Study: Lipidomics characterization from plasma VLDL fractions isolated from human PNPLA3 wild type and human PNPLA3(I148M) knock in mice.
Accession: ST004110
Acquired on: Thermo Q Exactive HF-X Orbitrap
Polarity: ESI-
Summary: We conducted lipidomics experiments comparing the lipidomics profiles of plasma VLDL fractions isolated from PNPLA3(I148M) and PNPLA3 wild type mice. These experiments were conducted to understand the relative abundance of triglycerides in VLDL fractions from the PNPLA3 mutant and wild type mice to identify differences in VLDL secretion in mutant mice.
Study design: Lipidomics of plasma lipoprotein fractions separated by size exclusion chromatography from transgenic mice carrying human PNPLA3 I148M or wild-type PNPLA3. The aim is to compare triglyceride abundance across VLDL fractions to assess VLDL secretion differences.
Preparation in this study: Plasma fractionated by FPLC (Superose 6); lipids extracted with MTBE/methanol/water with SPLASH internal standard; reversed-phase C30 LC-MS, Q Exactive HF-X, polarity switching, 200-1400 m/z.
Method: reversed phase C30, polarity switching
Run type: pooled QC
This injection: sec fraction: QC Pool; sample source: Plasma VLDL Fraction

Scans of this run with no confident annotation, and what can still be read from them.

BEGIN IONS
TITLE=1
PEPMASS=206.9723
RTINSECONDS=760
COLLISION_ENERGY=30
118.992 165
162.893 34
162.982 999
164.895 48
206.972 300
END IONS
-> Reads as inorganic or metal-containing ion. This scan alone may not settle the call. (p = 0.78)

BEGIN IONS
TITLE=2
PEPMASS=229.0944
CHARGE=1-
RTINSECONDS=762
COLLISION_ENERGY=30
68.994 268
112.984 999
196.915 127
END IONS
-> Tentative composition C8H13N4O4-. Another ion of the same compound would help confirm this. Much of the strong signal is not assigned to this ion. The spectrum may be mixed.

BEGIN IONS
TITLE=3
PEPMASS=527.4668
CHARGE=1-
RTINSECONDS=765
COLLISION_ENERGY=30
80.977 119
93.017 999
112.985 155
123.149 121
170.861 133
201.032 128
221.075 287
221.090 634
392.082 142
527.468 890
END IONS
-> The ion is C32H63O5-. Another ion of the same compound would help confirm this. Much of the strong signal is not assigned to this ion.

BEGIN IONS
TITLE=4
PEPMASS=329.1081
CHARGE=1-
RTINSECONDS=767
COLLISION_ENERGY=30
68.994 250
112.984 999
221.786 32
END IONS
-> Ion C10H16F3N4O5-, likely [M+CF3COO]- of C8H16N4O3; structure open. Another ion of the same compound would help confirm this. (p = 0.84).
Fragment ions: 112.984 C2F3O2-

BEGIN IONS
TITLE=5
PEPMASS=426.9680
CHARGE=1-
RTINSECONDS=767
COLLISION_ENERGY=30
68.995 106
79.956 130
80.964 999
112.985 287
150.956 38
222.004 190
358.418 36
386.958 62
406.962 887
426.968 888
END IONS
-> Reads as inorganic or metal-containing ion. (p = 0.80)

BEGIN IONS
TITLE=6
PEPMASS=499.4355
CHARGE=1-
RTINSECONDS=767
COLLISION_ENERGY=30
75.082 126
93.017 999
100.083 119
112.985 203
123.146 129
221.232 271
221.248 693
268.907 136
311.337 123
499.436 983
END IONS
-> Tentative composition C30H59O5-. Another ion of the same compound would help confirm this. Much of the strong signal is not assigned to this ion.

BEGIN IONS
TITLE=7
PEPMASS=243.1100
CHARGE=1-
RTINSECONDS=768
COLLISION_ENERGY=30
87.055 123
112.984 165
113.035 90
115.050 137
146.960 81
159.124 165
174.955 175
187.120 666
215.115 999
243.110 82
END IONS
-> Probably not a sample metabolite as such: magnesium adduct ion, MgC11H15N4O-. (p = 0.50)

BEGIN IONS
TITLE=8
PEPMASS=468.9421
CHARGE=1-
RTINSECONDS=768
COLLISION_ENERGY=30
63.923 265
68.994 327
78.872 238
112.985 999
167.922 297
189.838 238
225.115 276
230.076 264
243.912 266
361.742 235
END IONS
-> Reads as inorganic or metal-containing ion. (p = 0.65)

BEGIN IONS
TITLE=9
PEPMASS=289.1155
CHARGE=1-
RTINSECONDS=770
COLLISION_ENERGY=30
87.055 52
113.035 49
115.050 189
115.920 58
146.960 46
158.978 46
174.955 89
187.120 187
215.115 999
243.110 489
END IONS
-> Tentative composition C10H17N4O6-. (p = 0.72).
Fragment ions: 243.110 C9H15N4O4- loss of CH2O2; 215.115 C8H15N4O3- loss of C2H2O3; 187.120 C7H15N4O2- loss of C3H2O4; 115.050 C4H7N2O2- loss of C6H10N2O4; 113.035 C4H5N2O2- loss of C6H12N2O4; 87.055 C3H7N2O-

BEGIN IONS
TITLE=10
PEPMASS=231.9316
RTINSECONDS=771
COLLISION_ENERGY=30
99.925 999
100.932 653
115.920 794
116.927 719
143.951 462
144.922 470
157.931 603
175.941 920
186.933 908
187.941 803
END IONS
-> Reads as inorganic or metal-containing ion. (p = 0.80)

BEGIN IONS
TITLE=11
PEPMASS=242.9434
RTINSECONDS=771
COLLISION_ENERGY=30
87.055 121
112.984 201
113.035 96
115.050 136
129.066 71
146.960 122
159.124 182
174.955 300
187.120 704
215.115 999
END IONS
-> No confident match or formula. The spectrum may be mixed.

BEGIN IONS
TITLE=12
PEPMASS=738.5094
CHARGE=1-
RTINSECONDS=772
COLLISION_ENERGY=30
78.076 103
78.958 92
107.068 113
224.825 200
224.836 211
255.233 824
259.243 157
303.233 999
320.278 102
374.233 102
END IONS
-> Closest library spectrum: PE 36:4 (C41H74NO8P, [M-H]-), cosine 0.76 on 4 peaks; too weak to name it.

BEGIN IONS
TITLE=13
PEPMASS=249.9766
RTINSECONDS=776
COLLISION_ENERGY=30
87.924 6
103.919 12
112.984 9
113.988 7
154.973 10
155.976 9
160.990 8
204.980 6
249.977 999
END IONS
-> Reads as inorganic or metal-containing ion. (p = 0.80)

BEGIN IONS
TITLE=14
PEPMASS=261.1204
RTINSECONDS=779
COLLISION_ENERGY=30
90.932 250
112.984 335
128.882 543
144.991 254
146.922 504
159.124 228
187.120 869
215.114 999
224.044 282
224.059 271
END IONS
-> Tentative composition C9H17N4O5-. Much of the strong signal is not assigned to this ion.

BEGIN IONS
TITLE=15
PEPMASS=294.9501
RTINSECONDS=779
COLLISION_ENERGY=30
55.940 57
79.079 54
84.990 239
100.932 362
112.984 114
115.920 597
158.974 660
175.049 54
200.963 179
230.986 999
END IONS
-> Reads as inorganic or metal-containing ion. (p = 0.80)

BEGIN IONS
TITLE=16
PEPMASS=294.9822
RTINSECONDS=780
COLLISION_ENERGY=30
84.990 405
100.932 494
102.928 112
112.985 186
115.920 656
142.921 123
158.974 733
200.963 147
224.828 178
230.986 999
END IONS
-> Reads as inorganic or metal-containing ion. (p = 0.80) The spectrum may be mixed.

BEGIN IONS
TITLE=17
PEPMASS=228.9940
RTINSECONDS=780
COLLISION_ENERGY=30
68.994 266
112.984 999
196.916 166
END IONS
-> Tentative composition C4H3F6O4-. (p = 0.90) The spectrum may be mixed.
Fragment ions: 112.984 C2F3O2- loss of C2H3F3O2

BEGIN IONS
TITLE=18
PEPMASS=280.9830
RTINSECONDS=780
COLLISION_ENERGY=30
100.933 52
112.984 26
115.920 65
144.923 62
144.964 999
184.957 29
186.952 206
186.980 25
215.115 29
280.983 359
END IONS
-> Reads as inorganic or metal-containing ion. (p = 0.80) The spectrum may be mixed.

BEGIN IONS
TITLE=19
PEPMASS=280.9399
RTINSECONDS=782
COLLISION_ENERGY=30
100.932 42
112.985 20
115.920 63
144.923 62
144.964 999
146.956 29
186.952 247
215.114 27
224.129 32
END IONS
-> Reads as inorganic or metal-containing ion. (p = 0.80) The spectrum may be mixed.

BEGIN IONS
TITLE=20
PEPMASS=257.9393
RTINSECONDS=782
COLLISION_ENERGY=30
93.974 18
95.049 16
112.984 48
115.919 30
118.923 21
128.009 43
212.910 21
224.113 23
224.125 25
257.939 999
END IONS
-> Reads as inorganic or metal-containing ion. (p = 0.65)

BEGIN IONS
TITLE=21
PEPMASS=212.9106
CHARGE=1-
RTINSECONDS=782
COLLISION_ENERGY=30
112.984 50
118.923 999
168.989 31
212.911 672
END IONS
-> Reads as inorganic or metal-containing ion. (p = 0.80)

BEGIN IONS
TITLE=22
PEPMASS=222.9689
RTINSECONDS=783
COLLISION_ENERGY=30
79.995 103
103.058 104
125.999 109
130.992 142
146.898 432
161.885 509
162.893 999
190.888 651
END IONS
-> Reads as inorganic or metal-containing ion. (p = 0.80)

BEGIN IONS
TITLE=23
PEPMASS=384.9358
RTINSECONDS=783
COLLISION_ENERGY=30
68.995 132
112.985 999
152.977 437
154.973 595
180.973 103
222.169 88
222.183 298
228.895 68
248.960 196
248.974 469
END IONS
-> Reads as inorganic or metal-containing ion. (p = 0.80)

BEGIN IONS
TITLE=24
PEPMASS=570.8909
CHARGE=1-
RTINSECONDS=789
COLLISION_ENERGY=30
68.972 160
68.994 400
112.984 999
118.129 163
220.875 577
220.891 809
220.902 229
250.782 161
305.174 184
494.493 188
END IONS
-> Reads as inorganic or metal-containing ion. (p = 0.65)

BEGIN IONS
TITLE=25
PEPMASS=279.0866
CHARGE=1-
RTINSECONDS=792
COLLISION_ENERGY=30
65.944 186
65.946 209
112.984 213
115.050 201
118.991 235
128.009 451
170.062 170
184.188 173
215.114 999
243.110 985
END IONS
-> Losses from the precursor: HCl to 243.110.

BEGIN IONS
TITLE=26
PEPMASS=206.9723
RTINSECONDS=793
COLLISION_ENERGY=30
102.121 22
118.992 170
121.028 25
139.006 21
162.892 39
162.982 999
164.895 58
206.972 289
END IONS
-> Reads as inorganic or metal-containing ion. (p = 0.80)

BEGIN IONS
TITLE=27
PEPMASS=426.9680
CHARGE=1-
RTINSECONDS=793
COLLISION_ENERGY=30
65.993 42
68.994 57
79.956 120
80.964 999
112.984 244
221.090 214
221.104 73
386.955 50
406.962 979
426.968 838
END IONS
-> Reads as inorganic or metal-containing ion. (p = 0.80)

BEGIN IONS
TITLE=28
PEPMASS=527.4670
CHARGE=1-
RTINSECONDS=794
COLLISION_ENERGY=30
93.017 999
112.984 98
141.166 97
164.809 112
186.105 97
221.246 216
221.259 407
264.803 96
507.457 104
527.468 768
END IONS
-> Tentative composition C32H63O5-. Another ion of the same compound would help confirm this. Much of the strong signal is not assigned to this ion.

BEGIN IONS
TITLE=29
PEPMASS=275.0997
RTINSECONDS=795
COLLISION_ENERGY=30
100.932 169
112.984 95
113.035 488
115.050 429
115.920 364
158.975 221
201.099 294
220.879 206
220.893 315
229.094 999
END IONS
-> Tentative composition C9H15N4O6-. (p = 0.64).
Fragment ions: 229.094 C8H13N4O4- loss of CH2O2; 201.099 C7H13N4O3- loss of C2H2O3; 115.050 C4H7N2O2- loss of C5H8N2O4; 113.035 C4H5N2O2- loss of C5H10N2O4

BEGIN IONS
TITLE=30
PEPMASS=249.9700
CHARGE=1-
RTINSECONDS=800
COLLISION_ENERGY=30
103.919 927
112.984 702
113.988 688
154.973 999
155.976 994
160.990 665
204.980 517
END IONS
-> Reads as inorganic or metal-containing ion. (p = 0.80) The spectrum may be mixed.

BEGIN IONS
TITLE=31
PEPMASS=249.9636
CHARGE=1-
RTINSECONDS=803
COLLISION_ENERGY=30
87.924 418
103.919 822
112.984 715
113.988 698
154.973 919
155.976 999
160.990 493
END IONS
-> Reads as inorganic or metal-containing ion. (p = 0.80) The spectrum may be mixed.

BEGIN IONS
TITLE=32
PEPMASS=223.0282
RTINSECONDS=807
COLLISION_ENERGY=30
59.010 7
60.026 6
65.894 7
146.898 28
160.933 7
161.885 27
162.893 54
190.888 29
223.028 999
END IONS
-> Reads as inorganic or metal-containing ion. (p = 0.80)

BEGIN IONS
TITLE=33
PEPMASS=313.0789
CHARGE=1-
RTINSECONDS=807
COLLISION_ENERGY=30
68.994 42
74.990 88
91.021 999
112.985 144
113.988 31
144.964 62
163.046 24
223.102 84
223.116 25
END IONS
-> Formula candidates: C12H17N4O2S2-, score 0.15.

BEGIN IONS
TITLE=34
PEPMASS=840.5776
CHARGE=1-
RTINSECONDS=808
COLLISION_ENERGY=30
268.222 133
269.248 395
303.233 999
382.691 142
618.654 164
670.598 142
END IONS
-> Tentative composition C46H83NO10P-.
Fragment ions: 670.598 C40H80NO6- loss of C6H3O4P; 303.233 C20H31O2-; 269.248 C17H33O2-
